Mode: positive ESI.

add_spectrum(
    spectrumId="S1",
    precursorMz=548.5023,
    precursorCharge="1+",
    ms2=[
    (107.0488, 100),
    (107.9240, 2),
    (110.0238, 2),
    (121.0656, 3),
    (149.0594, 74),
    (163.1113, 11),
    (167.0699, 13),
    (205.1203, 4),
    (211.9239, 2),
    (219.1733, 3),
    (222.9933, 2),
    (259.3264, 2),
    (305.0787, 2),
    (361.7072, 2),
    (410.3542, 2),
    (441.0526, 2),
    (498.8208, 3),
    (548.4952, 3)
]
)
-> Likely Irganox 1076, CCCCCCCCCCCCCCCCCCOC(=O)CCc1cc(C(C)(C)C)c(O)c(C(C)(C)C)c1 or a close isomer (C35H62O3, [M+NH4]+). Class: Fatty Acyls. (p = 0.81). Elutes at 62.1 min.
Possible structures for C35H62O3 [M+NH4]+ (probability): Irganox 1076, CCCCCCCCCCCCCCCCCCOC(=O)CCc1cc(C(C)(C)C)c(O)c(C(C)(C)C)c1 (0.81); other (0.19)
Assigned peaks: 107.0488: C7H7O+; 149.0594: C9H9O2+; 163.1113: C11H15O+; 167.0699: C9H11O3+

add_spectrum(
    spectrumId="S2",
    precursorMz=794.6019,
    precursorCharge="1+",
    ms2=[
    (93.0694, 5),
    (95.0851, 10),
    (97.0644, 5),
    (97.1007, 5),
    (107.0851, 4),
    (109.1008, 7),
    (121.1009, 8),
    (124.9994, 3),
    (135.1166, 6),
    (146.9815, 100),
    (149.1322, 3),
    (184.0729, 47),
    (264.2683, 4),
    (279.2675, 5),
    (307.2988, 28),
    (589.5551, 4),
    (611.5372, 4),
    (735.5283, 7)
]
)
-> A weak lead: PC O-36:2, C44H86NO7P, [M+Na]+. (p = 0.65). Elutes at 61.4 min.
Assigned peaks: 93.0694: C7H9+; 95.0851: C7H11+; 97.0644: C6H9O+; 97.1007: C7H13+; 107.0851: C8H11+; 109.1008: C8H13+; 121.1009: C9H13+; 135.1166: C10H15+; 146.9815: C2H5NaO4P+; 264.2683: C18H34N+; 279.2675: C19H35O+; 307.2988: C21H39O+; 735.5283: C41H77NaO7P+ (loss of C3H9N)

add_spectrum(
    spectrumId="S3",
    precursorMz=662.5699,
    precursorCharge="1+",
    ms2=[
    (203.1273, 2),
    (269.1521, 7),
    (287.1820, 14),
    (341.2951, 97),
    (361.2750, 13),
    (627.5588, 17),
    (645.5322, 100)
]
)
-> Ion formula probably C41H76NO5+. A better scan would help confirm this. Elutes at 61.7 min.

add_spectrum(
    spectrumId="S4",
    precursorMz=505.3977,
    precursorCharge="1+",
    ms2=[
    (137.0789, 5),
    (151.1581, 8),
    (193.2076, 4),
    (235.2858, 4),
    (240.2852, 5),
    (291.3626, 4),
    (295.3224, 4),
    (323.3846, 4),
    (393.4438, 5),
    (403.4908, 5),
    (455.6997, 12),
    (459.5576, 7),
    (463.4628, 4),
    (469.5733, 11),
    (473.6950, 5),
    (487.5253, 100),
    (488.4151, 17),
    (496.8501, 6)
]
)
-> Ion formula probably C30H53N2O4+. A better scan would help confirm this. Elutes at 62.1 min.

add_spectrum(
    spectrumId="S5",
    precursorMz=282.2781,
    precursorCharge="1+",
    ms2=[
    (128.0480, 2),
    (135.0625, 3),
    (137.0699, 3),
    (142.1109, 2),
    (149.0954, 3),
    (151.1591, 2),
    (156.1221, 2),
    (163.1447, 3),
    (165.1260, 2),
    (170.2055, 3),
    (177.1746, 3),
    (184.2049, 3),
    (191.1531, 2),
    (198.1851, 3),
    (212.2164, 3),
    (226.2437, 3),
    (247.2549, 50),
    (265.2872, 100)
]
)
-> Ion formula probably C18H36NO+. Some main peaks are unassigned, so the spectrum may be mixed. Elutes at 61.8 min.

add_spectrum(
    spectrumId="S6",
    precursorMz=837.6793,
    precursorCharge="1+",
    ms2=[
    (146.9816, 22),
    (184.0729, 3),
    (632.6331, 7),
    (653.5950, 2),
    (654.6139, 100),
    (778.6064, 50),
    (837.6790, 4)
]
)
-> Likely the lipid SM 42:1;O2 (C47H95N2O6P, [M+Na]+). (p = 0.83). Elutes at 62.3 min.
Assigned peaks: 146.9816: C2H5NaO4P+; 654.6139: C42H81NNaO2+ (loss of C5H14NO4P); 778.6064: C44H86NNaO6P+ (loss of C3H9N); 837.6790: C47H95N2NaO6P+ (precursor)

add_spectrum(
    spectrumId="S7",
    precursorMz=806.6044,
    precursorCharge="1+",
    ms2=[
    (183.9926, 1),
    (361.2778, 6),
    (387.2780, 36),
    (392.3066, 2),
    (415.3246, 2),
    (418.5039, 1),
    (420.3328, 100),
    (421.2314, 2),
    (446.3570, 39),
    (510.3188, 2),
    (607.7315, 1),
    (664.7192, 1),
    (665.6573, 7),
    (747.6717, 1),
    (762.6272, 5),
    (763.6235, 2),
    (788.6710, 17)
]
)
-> The ion is C47H85NO7P+. A better scan would help confirm this. Elutes at 61.7 min.

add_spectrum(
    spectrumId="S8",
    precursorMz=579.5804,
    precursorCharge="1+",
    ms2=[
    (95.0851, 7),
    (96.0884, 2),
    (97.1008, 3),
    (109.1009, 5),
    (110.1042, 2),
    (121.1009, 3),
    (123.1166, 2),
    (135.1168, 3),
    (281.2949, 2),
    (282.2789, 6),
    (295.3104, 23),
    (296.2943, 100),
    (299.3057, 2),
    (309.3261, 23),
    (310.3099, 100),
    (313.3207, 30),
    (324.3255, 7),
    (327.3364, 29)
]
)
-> Likely N-[2-(heptadecanoylamino)ethyl]octadecanamide, CCCCCCCCCCCCCCCCCC(=O)NCCNC(=O)CCCCCCCCCCCCCCCC or a close isomer (C37H74N2O2, [M+H]+). Class: Fatty Acyls. (p = 0.74). Elutes at 61.6 min.
Possible structures for C37H74N2O2 [M+H]+ (probability): N-[2-(heptadecanoylamino)ethyl]octadecanamide, CCCCCCCCCCCCCCCCCC(=O)NCCNC(=O)CCCCCCCCCCCCCCCC (0.74); other (0.26)
Assigned peaks: 95.0851: C7H11+; 109.1009: C8H13+; 282.2789: C18H36NO+; 295.3104: C19H39N2+; 296.2943: C19H38NO+; 309.3261: C20H41N2+; 310.3099: C20H40NO+; 313.3207: C19H41N2O+; 324.3255: C21H42NO+; 327.3364: C20H43N2O+

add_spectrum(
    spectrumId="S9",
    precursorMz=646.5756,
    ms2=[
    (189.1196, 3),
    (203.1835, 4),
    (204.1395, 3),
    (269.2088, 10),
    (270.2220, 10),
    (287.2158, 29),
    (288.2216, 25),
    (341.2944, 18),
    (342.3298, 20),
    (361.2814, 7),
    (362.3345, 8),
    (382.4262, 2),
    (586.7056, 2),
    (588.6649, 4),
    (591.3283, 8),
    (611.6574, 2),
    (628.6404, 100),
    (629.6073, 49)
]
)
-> Ion formula probably C41H76NO4+. A better scan would help confirm this. Some main peaks are unassigned, so the spectrum may be mixed. Elutes at 61.9 min.

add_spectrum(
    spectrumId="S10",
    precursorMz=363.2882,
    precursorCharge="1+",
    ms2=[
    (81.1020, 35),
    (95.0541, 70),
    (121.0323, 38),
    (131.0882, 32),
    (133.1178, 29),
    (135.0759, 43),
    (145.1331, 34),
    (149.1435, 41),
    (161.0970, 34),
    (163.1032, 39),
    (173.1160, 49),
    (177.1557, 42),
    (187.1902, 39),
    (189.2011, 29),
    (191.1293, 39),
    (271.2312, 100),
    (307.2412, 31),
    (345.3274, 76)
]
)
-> The ion is C23H39O3+. A better scan would help confirm this. Elutes at 62.3 min.

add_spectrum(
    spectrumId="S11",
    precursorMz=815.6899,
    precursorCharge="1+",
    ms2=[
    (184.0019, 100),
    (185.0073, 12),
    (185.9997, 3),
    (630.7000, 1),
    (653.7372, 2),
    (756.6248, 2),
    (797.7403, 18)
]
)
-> Ion formula probably C47H94N2O6P+. The selected precursor is its M+2 isotope peak. Elutes at 62.0 min.

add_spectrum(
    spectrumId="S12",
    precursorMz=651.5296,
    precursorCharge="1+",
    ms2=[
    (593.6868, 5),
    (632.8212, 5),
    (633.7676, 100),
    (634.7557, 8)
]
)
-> Ion formula probably C41H72NaO4+. This ion alone may not settle the call. Elutes at 61.9 min.

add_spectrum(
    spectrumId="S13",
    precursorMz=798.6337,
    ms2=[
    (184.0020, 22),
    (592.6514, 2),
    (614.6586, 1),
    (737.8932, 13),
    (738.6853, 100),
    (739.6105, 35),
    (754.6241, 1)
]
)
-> Ion formula probably C46H89NO7P+. A better scan would help confirm this. Some main peaks are unassigned, so the spectrum may be mixed. Elutes at 62.1 min.

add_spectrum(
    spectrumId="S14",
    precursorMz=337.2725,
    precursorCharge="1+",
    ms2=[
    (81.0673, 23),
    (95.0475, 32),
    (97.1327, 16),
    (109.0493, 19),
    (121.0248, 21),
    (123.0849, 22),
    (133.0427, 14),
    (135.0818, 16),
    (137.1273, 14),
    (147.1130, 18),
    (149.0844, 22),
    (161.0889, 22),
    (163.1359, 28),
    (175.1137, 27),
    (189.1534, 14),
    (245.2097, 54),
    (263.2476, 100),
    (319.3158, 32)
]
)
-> Ion formula probably C21H37O3+. Elutes at 61.7 min.

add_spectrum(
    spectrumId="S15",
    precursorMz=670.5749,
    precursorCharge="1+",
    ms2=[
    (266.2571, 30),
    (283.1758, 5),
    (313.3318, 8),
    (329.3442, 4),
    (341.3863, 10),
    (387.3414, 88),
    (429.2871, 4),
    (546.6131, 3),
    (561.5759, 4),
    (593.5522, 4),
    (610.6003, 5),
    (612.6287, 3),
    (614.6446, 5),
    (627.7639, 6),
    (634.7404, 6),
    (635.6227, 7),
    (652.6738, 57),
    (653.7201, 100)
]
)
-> Ion formula probably C43H76NO4+. Elutes at 61.7 min.

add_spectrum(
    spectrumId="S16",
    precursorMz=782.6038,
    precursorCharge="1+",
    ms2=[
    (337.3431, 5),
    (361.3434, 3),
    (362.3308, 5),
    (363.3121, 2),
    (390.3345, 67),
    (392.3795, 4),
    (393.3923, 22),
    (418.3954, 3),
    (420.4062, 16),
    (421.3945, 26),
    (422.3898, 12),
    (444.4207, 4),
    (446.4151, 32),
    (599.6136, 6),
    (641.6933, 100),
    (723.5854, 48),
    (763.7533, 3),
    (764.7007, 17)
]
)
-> Ion formula probably C45H85NO7P+. Elutes at 61.6 min.

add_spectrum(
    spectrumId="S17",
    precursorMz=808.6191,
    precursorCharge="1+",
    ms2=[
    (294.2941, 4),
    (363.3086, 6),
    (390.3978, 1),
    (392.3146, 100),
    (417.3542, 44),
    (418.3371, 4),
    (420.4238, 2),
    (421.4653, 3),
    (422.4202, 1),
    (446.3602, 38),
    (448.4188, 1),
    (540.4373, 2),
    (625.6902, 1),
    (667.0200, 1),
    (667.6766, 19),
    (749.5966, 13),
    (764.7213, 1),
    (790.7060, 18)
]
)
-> A weak lead: PE 42:3, C47H88NO8P, [M+H-H2O]+. (p = 0.58). Elutes at 62.4 min.
Assigned peaks: 392.3146: C24H42NO3+; 446.3602: C28H48NO3+

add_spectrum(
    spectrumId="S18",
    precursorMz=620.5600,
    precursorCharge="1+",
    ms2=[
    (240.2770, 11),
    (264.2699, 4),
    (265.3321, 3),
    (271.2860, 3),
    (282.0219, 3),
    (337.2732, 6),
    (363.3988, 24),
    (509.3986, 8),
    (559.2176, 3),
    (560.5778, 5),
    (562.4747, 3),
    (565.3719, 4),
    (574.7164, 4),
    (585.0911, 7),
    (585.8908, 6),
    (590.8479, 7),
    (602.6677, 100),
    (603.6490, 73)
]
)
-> Ion formula probably C39H74NO4+. Elutes at 62.3 min.

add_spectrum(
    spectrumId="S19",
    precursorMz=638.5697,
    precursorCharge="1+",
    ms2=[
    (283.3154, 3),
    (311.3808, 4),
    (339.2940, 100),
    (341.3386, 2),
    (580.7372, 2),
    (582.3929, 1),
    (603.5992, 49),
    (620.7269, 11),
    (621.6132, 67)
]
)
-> The ion is C39H76NO5+. A better scan would help confirm this. Some main peaks are unassigned, so the spectrum may be mixed. Elutes at 61.5 min.

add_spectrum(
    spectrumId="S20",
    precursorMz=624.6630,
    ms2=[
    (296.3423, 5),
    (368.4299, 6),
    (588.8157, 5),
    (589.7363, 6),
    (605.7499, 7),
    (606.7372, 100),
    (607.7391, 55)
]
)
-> The ion is C41H86NO2+. A better scan would help confirm this. Elutes at 62.6 min.

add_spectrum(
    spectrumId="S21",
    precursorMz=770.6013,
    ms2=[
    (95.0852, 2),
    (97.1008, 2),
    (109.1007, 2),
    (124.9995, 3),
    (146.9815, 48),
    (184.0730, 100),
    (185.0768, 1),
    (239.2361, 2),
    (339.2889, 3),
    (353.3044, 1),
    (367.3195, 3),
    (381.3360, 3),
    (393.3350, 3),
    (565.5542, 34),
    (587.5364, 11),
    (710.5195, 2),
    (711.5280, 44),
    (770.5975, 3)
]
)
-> Ion formula probably C42H86NNaO7P+. Class: Glycerophospholipids. (p = 0.81). Elutes at 61.9 min.
Assigned peaks: 146.9815: C2H5NaO4P+; 565.5542: C37H73O3+; 711.5280: C39H77NaO7P+ (loss of C3H9N); 770.5975: C42H86NNaO7P+ (precursor)

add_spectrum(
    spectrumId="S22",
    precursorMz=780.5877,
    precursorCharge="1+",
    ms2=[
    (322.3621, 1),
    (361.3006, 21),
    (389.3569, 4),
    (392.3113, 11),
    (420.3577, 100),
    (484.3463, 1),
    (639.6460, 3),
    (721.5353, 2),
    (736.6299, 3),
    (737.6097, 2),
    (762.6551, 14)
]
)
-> The ion is C45H83NO7P+. Class: Glycerophospholipids. A better scan would help confirm this. (p = 0.98). Elutes at 61.6 min.
Assigned peaks: 420.3577: C23H51NO3P+

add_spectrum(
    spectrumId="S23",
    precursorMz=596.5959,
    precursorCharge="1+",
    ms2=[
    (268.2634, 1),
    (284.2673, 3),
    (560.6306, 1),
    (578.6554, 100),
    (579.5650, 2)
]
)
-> Ion formula probably C38H78NO3+. Some main peaks are unassigned, so the spectrum may be mixed. Elutes at 62.5 min.

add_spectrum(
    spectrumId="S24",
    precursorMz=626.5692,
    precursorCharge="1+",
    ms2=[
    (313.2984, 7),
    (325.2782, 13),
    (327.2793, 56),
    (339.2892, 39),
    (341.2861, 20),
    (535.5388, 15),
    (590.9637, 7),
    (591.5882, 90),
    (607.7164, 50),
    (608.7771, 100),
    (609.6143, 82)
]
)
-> Ion formula probably C38H76NO5+. Elutes at 62.6 min.

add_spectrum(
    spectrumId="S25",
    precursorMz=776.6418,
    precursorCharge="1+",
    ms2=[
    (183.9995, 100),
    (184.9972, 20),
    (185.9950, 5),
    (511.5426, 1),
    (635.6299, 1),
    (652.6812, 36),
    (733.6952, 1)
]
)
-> A weak lead: PC O-36:1, C44H88NO7P, [M+H]+. The selected precursor is its M+2 isotope peak. (p = 0.58). Elutes at 61.6 min.

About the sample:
Organism: Homo sapiens
MS platform: LTQ Orbitrap Velos
Material: Calu-3 2B4 cells
Time: 24 hours
Method: lipidomics, positive mode
Treatment: MERS-CoV delta4b mutant infection
Data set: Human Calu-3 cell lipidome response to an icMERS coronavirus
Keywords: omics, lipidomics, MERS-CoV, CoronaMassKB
